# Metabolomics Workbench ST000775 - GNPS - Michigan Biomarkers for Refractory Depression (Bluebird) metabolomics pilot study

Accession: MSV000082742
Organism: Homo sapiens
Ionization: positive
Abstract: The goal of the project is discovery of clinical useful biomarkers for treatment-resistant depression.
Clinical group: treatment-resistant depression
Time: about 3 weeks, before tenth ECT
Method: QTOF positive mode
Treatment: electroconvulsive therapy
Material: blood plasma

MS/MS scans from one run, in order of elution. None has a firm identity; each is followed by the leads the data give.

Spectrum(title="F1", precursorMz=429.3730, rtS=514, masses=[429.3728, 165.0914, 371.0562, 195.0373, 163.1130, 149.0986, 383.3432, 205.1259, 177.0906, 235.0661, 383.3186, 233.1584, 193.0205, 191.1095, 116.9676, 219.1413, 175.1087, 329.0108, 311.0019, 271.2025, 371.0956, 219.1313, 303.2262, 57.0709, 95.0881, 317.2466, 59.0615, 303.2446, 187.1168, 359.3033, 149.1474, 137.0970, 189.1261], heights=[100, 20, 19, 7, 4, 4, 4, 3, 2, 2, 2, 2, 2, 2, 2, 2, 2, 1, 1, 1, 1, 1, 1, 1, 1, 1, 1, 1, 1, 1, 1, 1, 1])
Best ion formula, uncertain: C29H49O2+. This spectrum alone may not be enough to confirm it.

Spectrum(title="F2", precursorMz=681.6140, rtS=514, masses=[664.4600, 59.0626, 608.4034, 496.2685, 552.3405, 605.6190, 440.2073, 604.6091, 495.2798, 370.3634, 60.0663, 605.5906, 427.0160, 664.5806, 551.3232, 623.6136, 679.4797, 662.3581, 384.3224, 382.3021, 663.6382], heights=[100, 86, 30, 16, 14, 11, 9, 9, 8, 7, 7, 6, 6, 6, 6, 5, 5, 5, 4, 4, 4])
Ion formula C41H81N2O5+; adduct and structure open. Another ion of the same compound would help confirm this.

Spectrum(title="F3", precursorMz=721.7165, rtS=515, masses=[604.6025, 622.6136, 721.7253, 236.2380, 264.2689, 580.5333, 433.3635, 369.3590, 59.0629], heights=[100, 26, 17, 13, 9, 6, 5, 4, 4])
Ranked ion formulas (unconfirmed): C46H93N2O3+ (55% of fragment height).

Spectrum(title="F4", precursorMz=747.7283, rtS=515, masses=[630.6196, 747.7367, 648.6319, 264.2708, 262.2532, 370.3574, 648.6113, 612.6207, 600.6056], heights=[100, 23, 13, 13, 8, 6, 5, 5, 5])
A weak lead: Cer 48:3;O2, C48H91NO3, [M+NH4]+. (p = 0.62)

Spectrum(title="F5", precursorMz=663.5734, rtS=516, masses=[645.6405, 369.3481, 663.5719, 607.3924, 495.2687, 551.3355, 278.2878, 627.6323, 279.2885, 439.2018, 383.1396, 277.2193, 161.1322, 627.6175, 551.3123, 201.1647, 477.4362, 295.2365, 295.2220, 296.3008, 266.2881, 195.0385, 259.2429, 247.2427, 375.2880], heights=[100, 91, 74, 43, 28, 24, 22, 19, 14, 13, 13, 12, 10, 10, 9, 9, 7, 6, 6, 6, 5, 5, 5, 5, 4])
Ion formula C45H75O3+; adduct and structure open. A better scan would help confirm this.

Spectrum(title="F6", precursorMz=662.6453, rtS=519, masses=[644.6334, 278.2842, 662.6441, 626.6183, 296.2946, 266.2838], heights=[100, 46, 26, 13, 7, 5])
A weak lead: Cer 43:2;O2, C43H83NO3, [M+H]+. (p = 0.59)

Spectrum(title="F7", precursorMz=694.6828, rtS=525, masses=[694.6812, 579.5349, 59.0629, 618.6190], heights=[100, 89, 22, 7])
Reads as inorganic or metal-containing ion. (p = 0.80)

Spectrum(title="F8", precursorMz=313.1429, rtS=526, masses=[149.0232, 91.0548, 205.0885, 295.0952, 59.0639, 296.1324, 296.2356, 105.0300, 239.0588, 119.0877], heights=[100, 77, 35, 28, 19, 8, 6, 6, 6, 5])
[M+H]+ of C19H20O4; a weak lead is Benzyl butyl phthalate, CCCCOC(=O)c1ccccc1C(=O)OCc1ccccc1 or something close to it. Likely class: Benzene and substituted derivatives. A better scan would help confirm this. (p = 0.58).
Chance of each structure for C19H20O4 [M+H]+: 58% Benzyl butyl phthalate, CCCCOC(=O)c1ccccc1C(=O)OCc1ccccc1; 42% other

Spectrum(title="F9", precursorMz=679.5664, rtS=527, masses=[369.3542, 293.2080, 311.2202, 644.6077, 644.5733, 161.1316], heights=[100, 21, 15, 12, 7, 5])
Best ion formula, uncertain: C45H75O4+. Likely class: Steroids and steroid derivatives. A better scan would help confirm this. (p = 0.71)

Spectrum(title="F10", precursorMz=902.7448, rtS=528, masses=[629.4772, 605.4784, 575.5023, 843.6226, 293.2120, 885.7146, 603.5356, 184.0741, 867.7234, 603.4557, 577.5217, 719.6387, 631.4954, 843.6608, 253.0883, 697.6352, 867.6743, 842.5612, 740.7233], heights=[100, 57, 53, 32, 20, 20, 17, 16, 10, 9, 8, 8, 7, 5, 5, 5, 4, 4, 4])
Best ion formula, uncertain: C55H100NO8+.

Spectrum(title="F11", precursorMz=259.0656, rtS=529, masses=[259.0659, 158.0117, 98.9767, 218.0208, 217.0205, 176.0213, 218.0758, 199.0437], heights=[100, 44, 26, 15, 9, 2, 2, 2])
Probably not a sample metabolite as such: iron adduct ion, FeC13H17NO+. (p = 0.67)

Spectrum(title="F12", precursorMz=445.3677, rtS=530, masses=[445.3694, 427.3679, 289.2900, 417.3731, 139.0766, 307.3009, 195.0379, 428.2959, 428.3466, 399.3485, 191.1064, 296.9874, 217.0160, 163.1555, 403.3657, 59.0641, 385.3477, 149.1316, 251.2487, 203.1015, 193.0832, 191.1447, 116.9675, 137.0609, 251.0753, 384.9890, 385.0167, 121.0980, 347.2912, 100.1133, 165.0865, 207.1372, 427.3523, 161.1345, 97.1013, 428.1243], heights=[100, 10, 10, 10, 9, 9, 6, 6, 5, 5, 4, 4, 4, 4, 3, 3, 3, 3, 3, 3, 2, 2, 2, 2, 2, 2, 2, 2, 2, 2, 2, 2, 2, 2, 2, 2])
Losses from the precursor: CO to 417.3731, C2H4O2 to 385.3477. Best ion formula, uncertain: C29H49O3+. A better scan would help confirm this.

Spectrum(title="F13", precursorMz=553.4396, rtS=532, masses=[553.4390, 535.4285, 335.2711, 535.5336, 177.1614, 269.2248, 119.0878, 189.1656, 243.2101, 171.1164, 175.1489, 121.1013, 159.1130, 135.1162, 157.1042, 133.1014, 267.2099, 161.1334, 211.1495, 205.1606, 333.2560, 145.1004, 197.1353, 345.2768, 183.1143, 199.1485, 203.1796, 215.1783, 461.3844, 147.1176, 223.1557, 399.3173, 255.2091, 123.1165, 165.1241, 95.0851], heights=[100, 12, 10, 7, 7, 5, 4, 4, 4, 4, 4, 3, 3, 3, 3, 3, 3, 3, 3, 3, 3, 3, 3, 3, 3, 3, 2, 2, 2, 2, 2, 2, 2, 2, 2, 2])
Low-mass fragments fit 161.1334 C12H17+, 147.1176 C11H15+, 133.1014 C10H13+, 121.1013 C9H13+.

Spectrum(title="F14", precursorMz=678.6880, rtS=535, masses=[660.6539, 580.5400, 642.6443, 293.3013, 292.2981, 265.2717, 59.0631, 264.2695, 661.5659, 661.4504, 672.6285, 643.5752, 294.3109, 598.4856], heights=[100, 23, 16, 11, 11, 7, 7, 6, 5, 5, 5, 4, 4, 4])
Reads as inorganic or metal-containing ion. A better scan would help confirm this. (p = 0.75)

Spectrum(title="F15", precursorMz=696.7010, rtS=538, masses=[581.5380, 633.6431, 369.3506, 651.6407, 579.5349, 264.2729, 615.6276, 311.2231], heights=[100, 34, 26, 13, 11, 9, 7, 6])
Reads as inorganic or metal-containing ion. (p = 0.80)

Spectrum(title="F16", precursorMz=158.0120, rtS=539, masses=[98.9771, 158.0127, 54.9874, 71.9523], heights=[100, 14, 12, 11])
Reads as inorganic or metal-containing ion. (p = 0.80)
